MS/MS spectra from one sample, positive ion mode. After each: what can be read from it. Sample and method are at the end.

{"id": "F1", "selectedIonMz": 696.4421, "masses": [89.060, 133.087, 177.112, 263.083, 323.115, 323.148, 341.128, 351.181, 367.178, 381.188, 395.207, 409.222, 509.205, 511.224], "heights": [42, 100, 33, 20, 17, 24, 21, 22, 18, 21, 41, 17, 18, 76], "ion": ["C4H9O2+", "C6H13O3+", "C8H17O4+", "", "C16H19O7+", "", "", "C19H27O6+", "C19H27O7+", "", "", "", "", "C18H39O16+"]}
Interpretation: Likely HO-PEG15-OH, OCCOCCOCCOCCOCCOCCOCCOCCOCCOCCOCCOCCOCCOCCOCCO or a close isomer (C30H62O16, [M+NH4]+). Likely class: Organooxygen compounds. It comes off at 213 s.
Chance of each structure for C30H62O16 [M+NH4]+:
HO-PEG15-OH, OCCOCCOCCOCCOCCOCCOCCOCCOCCOCCOCCOCCOCCOCCOCCO (0.41)
something else (0.59)

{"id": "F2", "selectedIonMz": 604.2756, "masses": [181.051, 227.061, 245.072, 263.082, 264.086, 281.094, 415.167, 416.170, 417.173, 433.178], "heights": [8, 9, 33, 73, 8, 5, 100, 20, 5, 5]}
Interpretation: Likely formula C30H39N5O7 ([M+Na]+, ion C30H39N5NaO7+). This ion alone may not settle the call. It comes off at 213 s.

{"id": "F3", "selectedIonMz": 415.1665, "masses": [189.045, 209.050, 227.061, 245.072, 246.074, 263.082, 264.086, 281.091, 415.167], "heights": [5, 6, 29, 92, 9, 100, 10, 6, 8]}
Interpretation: Tentative composition C30H23O2+. Possibly formed in the source. Some main peaks are unassigned, so the spectrum may be mixed. It comes off at 212 s.

{"id": "F4", "selectedIonMz": 189.1136, "masses": [79.056, 81.072, 83.051, 83.086, 91.055, 97.102, 102.046, 107.087, 119.052, 125.097, 129.046, 147.045, 157.029, 175.041], "heights": [29, 43, 17, 40, 31, 43, 23, 29, 20, 31, 21, 100, 19, 26], "ion": ["C6H7+", "C6H9+", "C5H7O+", "C6H11+", "C7H7+ loss of C2H10O4", "C7H13+ loss of C2H4O4", "", "C8H11+ loss of CH6O4", "", "C8H13O+ loss of CH2O2 + H2O", "", "", "", ""]}
Interpretation: Composition C9H17O4+; not identified further. This scan alone may not settle the call. It comes off at 211 s.

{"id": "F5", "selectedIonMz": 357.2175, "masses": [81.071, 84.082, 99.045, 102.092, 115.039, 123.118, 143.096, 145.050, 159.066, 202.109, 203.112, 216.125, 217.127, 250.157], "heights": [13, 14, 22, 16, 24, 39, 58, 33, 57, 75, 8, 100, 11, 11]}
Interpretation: Probably not a sample metabolite as such: magnesium adduct ion, MgC17H34N2O2Cl+. It comes off at 209 s.

{"id": "F6", "selectedIonMz": 225.1501, "masses": [95.087, 98.976, 99.045, 105.070, 116.986, 119.087, 121.064, 123.081, 135.081, 137.096, 149.097, 150.103, 207.139, 208.140], "heights": [12, 16, 32, 11, 16, 15, 17, 24, 21, 15, 45, 17, 100, 12], "ion": ["C7H11+", "", "C5H7O2+", "C8H9+", "", "C9H11+", "C8H9O+", "C8H11O+", "C9H11O+ loss of C4H10O2", "C9H13O+ loss of C4H8O2", "C10H13O+ loss of C3H8O2", "", "C13H19O2+ loss of H2O", ""]}
Interpretation: Likely formula C13H20O3 ([M+H]+, ion C13H21O3+). This scan alone may not settle the call. It comes off at 214 s.

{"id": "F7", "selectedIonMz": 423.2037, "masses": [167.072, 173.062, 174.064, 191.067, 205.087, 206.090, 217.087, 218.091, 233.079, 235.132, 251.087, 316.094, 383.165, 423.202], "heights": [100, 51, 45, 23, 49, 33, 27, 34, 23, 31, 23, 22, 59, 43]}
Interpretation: [M+H]+ of C22H30O8; a weak lead is 5,5'-Dimethoxysecoisolariciresinol, COc1cc(CC(CO)C(CO)Cc2cc(OC)c(O)c(OC)c2)cc(OC)c1O or something close to it. It comes off at 210 s.

{"id": "F8", "selectedIonMz": 373.2241, "masses": [95.087, 107.086, 109.102, 119.087, 121.101, 123.081, 133.102, 135.118, 137.097, 151.113, 151.149, 175.150, 193.160, 211.171], "heights": [15, 14, 86, 19, 13, 13, 23, 100, 38, 20, 30, 47, 95, 80], "ion": ["C7H11+", "C8H11+", "C8H13+", "C9H11+", "C9H13+", "C8H11O+", "C10H13+", "C10H15+", "C9H13O+", "C10H15O+", "C11H19+", "C13H19+", "C13H21O+", "C13H23O2+"]}
Interpretation: Likely formula C19H32O7 ([M+H]+, ion C19H33O7+). Likely class: Fatty Acyls. It comes off at 214 s.
Chance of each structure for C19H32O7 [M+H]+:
CC1=CC(=O)CC(C)(C)C1CCC(C)OC1OC(CO)C(O)C(O)C1O (0.12)
something else (0.88)

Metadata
Species: Homo sapiens
Instrument: maXis
Preparation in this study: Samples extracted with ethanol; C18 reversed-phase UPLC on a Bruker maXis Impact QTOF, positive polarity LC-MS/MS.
Material: oral cavity swab
Clinical group: healthy late preterm infant
Method: C18 RP-UPLC maXis Impact positive mode
Tags: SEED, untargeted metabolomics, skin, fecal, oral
